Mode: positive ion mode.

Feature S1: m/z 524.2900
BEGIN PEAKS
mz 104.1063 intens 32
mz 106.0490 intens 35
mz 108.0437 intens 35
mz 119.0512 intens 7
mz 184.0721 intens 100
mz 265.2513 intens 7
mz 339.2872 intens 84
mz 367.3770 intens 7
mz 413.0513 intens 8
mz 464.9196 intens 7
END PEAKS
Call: Small ions: 108.0437 C6H6NO+, 106.0490 C3H8NO3+, 104.1063 C5H14NO+. Retention time: 2.1 min.

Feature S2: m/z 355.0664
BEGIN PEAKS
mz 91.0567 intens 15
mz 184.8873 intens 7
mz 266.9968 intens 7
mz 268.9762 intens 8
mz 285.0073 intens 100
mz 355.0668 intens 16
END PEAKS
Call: Likely siloxane background ion. Confidence 0.95. Retention time: 0.1 min.

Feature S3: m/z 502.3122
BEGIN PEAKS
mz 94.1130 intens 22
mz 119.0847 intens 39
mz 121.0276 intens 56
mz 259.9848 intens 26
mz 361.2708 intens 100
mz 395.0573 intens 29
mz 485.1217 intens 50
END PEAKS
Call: Tentative composition C29H44NO6+. This scan alone may not settle the call. Confidence 0.69. Retention time: 2.5 min.
Peak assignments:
- 119.0847 = C9H11+
- 121.0276 = C7H5O2+
- 361.2708 = C23H37O3+

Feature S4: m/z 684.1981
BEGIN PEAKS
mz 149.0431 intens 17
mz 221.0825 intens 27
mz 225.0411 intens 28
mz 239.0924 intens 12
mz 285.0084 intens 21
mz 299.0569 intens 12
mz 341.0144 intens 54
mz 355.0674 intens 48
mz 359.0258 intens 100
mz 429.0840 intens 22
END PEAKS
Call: Likely siloxane background ion. Confidence 0.95. Retention time: 2.6 min.

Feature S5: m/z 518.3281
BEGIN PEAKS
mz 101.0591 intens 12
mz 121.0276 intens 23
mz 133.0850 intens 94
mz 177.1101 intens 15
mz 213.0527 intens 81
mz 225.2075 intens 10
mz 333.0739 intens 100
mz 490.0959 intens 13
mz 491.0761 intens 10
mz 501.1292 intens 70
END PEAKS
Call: Small ions: 133.0850 C6H13O3+, 101.0591 C5H9O2+. Retention time: 0.6 min.

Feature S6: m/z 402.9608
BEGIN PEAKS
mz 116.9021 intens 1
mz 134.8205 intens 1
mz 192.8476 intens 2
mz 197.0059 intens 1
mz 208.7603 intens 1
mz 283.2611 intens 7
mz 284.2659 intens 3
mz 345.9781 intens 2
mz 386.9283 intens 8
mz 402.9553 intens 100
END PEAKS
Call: Likely inorganic or metal-containing ion. This scan alone may not settle the call. Confidence 0.78. Retention time: 1.9 min.

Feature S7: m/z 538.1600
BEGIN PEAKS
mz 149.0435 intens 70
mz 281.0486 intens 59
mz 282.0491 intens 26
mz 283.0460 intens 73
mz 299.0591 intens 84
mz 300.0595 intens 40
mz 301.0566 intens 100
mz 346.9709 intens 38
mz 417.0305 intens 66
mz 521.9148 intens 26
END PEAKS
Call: Small ions: 149.0435 C5H9O5+. Retention time: 0.3 min.

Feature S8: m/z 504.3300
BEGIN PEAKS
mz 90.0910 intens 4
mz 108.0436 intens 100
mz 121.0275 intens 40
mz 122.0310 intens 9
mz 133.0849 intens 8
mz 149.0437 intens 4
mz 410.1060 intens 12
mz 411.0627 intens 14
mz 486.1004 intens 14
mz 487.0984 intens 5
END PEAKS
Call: Small ions: 133.0849 C6H13O3+, 108.0436 C6H6NO+. Retention time: 0.6 min.

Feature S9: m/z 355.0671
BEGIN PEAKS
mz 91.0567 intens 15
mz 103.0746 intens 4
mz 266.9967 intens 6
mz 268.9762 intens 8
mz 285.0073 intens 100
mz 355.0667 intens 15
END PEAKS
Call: Likely siloxane background ion. Confidence 0.95. Retention time: 1.1 min.

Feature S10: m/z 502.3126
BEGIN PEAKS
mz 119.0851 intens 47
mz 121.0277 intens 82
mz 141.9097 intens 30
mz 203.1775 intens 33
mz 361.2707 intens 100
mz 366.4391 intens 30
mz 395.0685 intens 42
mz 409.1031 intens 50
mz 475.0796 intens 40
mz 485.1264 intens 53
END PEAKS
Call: Tentative composition C29H44NO6+. Retention time: 1.5 min.

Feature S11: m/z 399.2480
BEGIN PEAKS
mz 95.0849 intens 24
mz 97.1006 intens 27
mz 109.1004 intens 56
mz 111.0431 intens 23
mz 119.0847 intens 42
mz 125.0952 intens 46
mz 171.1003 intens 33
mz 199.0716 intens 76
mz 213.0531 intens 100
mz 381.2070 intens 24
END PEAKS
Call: Tentative composition C18H40O7P+. This scan alone may not settle the call. Confidence 0.81. Retention time: 0.5 min.
Peak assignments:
- 95.0849 = C7H11+
- 97.1006 = C7H13+
- 109.1004 = C8H13+
- 111.0431 = C6H7O2+
- 119.0847 = C9H11+
- 125.0952 = C8H13O+
- 171.1003 = C9H15O3+
- 199.0716 = C6H16O5P+

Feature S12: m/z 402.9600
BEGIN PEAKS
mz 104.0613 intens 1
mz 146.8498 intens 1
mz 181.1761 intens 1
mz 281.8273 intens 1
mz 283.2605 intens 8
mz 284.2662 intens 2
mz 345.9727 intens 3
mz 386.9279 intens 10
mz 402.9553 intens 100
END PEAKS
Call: Likely inorganic or metal-containing ion. This scan alone may not settle the call. Confidence 0.78. Retention time: 2.9 min.

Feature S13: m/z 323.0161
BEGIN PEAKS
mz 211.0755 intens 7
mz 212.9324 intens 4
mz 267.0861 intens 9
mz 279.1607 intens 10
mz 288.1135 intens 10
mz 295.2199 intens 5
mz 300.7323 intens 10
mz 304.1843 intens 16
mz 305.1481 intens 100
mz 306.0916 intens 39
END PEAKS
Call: Tentative composition C9H13N2O7P2+. This scan alone may not settle the call. Much of the strong signal is not assigned to this ion. Retention time: 2.6 min.

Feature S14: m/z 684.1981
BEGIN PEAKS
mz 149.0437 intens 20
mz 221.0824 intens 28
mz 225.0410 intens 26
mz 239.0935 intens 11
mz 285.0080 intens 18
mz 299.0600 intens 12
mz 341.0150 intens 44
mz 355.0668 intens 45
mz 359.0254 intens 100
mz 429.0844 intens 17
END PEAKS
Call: Likely siloxane background ion. Confidence 0.95. Retention time: 1.5 min.

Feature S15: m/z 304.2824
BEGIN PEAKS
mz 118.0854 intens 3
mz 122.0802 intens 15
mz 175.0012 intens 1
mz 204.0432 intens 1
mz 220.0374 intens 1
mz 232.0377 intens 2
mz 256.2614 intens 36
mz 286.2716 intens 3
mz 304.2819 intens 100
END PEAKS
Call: [M+H]+ of C17H37NO3; a weak lead is N,N-bis(2-hydroxyethyl)tridecan-1-amine oxide, CCCCCCCCCCCCC[N+]([O-])(CCO)CCO or something close to it. Class: Organonitrogen compounds. Confidence 0.52. Retention time: 1.5 min.
Ranked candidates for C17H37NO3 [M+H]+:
- N,N-bis(2-hydroxyethyl)tridecan-1-amine oxide, CCCCCCCCCCCCC[N+]([O-])(CCO)CCO: 0.39
- not listed: 0.61
Peak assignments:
- 118.0854 = C5H12NO2+
- 122.0802 = C4H12NO3+
- 256.2614 = C16H34NO+ loss of CH4O2
- 286.2716 = C17H36NO2+ loss of H2O
- 304.2819 = C17H38NO3+ (precursor)

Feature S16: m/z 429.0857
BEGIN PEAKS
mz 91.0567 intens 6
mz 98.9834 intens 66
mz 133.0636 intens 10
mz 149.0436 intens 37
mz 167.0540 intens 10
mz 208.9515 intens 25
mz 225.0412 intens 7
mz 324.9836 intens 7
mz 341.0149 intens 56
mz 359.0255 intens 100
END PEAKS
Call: Likely siloxane background ion. Confidence 0.95. Retention time: 0.3 min.

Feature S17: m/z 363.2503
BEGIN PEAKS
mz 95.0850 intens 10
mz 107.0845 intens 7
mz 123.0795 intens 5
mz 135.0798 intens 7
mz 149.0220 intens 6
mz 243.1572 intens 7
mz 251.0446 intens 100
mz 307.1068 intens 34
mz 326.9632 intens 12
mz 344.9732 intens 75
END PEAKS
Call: Tentative composition C22H35O4+. Much of the strong signal is not assigned to this ion. Retention time: 0.4 min.

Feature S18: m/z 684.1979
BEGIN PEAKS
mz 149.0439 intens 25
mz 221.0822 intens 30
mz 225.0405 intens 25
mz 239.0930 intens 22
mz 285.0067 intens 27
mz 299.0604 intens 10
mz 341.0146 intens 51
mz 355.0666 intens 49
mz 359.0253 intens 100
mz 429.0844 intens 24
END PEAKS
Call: Likely siloxane background ion. Confidence 0.95. Retention time: 0.5 min.

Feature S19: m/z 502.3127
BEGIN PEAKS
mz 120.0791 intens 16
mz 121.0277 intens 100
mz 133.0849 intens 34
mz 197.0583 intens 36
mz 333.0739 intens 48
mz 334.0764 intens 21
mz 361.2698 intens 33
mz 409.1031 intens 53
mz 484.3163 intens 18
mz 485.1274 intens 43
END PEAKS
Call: Tentative composition C29H44NO6+. This scan alone may not settle the call. Confidence 0.74. Retention time: 0.5 min.
Peak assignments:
- 120.0791 = C8H10N+
- 121.0277 = C7H5O2+
- 197.0583 = C13H9O2+
- 361.2698 = C23H37O3+

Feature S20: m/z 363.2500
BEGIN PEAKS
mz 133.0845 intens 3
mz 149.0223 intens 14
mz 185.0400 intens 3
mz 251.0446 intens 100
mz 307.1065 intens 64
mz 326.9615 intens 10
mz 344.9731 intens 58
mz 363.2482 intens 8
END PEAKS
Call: Tentative composition C22H35O4+. Much of the strong signal is not assigned to this ion. Retention time: 1.5 min.

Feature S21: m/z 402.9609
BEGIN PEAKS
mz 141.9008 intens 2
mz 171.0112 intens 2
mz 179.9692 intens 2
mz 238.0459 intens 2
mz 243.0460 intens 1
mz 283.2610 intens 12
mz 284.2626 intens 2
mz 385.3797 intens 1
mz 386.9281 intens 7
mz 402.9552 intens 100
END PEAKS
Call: Likely inorganic or metal-containing ion. This scan alone may not settle the call. Confidence 0.76. Retention time: 0.8 min.

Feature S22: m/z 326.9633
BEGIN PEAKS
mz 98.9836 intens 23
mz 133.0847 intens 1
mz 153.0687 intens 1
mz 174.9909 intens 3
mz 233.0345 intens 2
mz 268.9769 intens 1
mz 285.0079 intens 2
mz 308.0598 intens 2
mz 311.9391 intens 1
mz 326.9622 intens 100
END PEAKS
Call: No annotation. Retention time: 3.1 min.

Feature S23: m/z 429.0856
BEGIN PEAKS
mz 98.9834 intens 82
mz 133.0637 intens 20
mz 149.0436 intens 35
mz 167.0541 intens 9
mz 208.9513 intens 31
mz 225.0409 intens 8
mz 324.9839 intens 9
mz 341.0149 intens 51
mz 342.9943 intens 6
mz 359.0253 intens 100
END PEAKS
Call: Likely siloxane background ion. Confidence 0.95. Retention time: 1.4 min.

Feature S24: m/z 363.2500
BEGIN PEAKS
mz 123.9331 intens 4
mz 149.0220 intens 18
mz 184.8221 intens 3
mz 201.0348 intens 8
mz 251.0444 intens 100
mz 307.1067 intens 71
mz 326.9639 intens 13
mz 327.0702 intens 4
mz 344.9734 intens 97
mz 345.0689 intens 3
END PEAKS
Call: Tentative composition C22H35O4+. Much of the strong signal is not assigned to this ion. Retention time: 2.6 min.

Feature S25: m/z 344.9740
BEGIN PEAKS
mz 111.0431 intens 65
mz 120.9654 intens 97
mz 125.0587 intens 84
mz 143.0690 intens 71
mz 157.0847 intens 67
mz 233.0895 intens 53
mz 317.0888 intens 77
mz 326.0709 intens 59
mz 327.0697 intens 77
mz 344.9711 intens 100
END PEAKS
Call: Small ions: 143.0690 C7H11O3+, 125.0587 C7H9O2+, 111.0431 C6H7O2+. Retention time: 0.4 min.

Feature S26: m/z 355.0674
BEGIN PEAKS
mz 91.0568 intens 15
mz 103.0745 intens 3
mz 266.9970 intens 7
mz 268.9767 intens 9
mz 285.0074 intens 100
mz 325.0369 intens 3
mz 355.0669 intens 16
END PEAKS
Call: Likely siloxane background ion. Confidence 0.95. Retention time: 2.2 min.

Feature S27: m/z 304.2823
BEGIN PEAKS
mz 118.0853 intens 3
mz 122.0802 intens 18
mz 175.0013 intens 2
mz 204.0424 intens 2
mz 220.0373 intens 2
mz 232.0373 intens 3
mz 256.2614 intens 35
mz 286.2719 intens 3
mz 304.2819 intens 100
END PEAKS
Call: [M+H]+ of C17H37NO3; a weak lead is N,N-bis(2-hydroxyethyl)tridecan-1-amine oxide, CCCCCCCCCCCCC[N+]([O-])(CCO)CCO or something close to it. Class: Organonitrogen compounds. Confidence 0.66. Retention time: 2.6 min.
Ranked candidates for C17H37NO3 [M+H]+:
- N,N-bis(2-hydroxyethyl)tridecan-1-amine oxide, CCCCCCCCCCCCC[N+]([O-])(CCO)CCO: 0.66
- CC(C)CCCCCCCCCC[N+]([O-])(CCO)CCO (in silico): 0.03
- not listed: 0.31
Peak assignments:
- 118.0853 = C5H12NO2+
- 122.0802 = C4H12NO3+
- 256.2614 = C16H34NO+ loss of CH4O2
- 286.2719 = C17H36NO2+ loss of H2O
- 304.2819 = C17H38NO3+ (precursor)

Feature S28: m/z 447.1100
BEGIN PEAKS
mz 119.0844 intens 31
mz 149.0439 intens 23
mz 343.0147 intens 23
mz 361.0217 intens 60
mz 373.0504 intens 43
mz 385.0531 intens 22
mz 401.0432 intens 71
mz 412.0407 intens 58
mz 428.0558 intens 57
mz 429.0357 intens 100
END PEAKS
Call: Small ions: 119.0844 C9H11+. Retention time: 2.8 min.

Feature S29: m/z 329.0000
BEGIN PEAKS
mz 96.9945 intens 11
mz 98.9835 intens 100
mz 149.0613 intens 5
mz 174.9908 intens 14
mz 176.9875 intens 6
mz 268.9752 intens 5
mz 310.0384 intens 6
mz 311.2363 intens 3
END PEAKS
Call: Tentative composition C10H14KN2O4S2+. Confidence 0.50. Retention time: 2.3 min.
Ranked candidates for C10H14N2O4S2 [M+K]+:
- sultiame, NS(=O)(=O)c1ccc(N2CCCCS2(=O)=O)cc1: 0.43
- not listed: 0.57
Peak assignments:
- 96.9945 = CH5O3S+
- 98.9835 = C2H4KO2+
- 149.0613 = C6H13O2S+
- 176.9875 = C6H6KN2S+

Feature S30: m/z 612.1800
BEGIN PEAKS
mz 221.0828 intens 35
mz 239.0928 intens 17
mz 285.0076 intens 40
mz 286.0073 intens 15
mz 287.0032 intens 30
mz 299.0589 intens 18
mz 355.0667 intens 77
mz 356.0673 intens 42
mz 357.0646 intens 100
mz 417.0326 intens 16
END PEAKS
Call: Unknown. Retention time: 0.7 min.

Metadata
Sample origin: Homo sapiens
MS platform: LTQ Orbitrap Velos
Preparation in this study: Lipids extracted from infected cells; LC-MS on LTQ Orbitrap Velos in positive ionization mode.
Material: cells
Dose: MOI 5
Strain: 2B4
Time: 24 h post-infection
Method: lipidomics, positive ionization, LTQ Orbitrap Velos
Treatment: icSARS-CoV infection
Project: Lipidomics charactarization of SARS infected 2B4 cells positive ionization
